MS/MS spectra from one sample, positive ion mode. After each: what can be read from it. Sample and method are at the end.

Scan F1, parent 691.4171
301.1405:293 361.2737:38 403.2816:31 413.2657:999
Best ion formula, uncertain: C40H60NaO8+. A better scan would help confirm this. Elutes at 146 s.
Assigned peaks: 301.1405 C16H22NaO4+

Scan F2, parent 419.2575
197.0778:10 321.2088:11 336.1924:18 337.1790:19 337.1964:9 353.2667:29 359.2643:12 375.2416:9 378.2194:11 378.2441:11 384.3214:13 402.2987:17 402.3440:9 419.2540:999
Best ion formula, uncertain: C23H40KO4+. Another ion of the same compound would help confirm this. Elutes at 148 s.

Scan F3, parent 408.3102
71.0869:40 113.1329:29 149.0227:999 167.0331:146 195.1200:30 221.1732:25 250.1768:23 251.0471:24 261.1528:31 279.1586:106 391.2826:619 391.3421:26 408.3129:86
C24H42NO4+; most likely C24H38O4 as [M+NH4]+. No structure assigned. Elutes at 149 s.
Candidates for C24H38O4 [M+NH4]+, with the chance of each: Bis(2-ethylhexyl) terephthalate, CCCCC(CC)COC(=O)c1ccc(C(=O)OCC(CC)CCCC)cc1 30%; bis(2-ethylhexyl) benzene-1,3-dicarboxylate, CCCCC(CC)COC(=O)c1cccc(C(=O)OCC(CC)CCCC)c1 9%; dioctyl benzene-1,4-dicarboxylate, CCCCCCCCOC(=O)c1ccc(C(=O)OCCCCCCCC)cc1 6%; bis(6-methylheptyl) benzene-1,3-dicarboxylate, CC(C)CCCCCOC(=O)c1cccc(C(=O)OCCCCCC(C)C)c1 4%; dioctyl benzene-1,3-dicarboxylate, CCCCCCCCOC(=O)c1cccc(C(=O)OCCCCCCCC)c1 4%; none of these 47%
Assigned peaks: 408.3129 C24H42NO4+ precursor; 391.2826 C24H39O4+ (loss of NH3); 279.1586 C16H23O4+ (loss of C8H19N); 167.0331 C8H7O4+; 149.0227 C8H5O3+

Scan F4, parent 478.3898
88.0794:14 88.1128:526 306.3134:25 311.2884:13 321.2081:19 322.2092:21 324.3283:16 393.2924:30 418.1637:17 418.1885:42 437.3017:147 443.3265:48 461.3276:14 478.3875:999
Best ion formula, uncertain: C29H52NO4+. A better scan would help confirm this. Elutes at 145 s.
Assigned peaks: 478.3875 C29H52NO4+ precursor; 306.3134 C21H40N+ (loss of C8H12O4); 88.1128 C5H14N+

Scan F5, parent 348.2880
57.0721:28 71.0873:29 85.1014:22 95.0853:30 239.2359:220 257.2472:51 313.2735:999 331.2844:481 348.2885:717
Tentatively the lipid NAE 18:1 (C20H39NO2, [M+Na]+). Another ion of the same compound would help confirm this. Elutes at 147 s.
Assigned peaks: 348.2885 C20H39NNaO2+ precursor; 257.2472 C16H33O2+ (loss of C4H6NNa); 239.2359 C16H31O+ (loss of C4H8NNaO)

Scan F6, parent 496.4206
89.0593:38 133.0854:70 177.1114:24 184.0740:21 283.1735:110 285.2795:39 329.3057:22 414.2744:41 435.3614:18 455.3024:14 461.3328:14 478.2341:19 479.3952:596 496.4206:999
C26H58NO7+; most likely C26H54O7 as [M+NH4]+. No structure assigned. Elutes at 152 s.
Candidates for C26H54O7 [M+NH4]+, with the chance of each: 3,6,9,12,15,18-Hexaoxadotriacontan-1-ol, CCCCCCCCCCCCCCOCCOCCOCCOCCOCCOCCO 30%; CCCCCCCCCCCCC(C)OCCOCCOCCOCCOCCOCCO (in silico) 7%; none of these 63%
Assigned peaks: 496.4206 C26H58NO7+ precursor; 479.3952 C26H55O7+ (loss of NH3); 283.1735 C12H27O7+

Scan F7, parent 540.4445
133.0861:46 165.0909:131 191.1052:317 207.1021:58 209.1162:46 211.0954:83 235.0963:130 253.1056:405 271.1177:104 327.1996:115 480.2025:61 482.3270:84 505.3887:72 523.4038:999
Best ion formula, uncertain: C28H62NO8+. A better scan would help confirm this. Elutes at 145 s.

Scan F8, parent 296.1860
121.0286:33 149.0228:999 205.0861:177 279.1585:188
Likely Dibutyl phthalate, CCCCOC(=O)c1ccccc1C(=O)OCCCC or a close isomer (C16H22O4, [M+NH4]+). Class: Benzene and substituted derivatives. Elutes at 154 s.
Candidates for C16H22O4 [M+NH4]+, with the chance of each: Dibutyl phthalate, CCCCOC(=O)c1ccccc1C(=O)OCCCC 45%; Diisobutyl phthalate, CC(C)COC(=O)c1ccccc1C(=O)OCC(C)C 3%; none of these 52%
Assigned peaks: 279.1585 C16H23O4+ (loss of NH3); 149.0228 C8H5O3+ (loss of C8H21NO)

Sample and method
Organism or sample type: Mus musculus
Sample metadata: material: macrophages; method: QTOF positive mode; treatment: adipocyte conditioned medium, palmitate + oleate; genotype: wild type
Project: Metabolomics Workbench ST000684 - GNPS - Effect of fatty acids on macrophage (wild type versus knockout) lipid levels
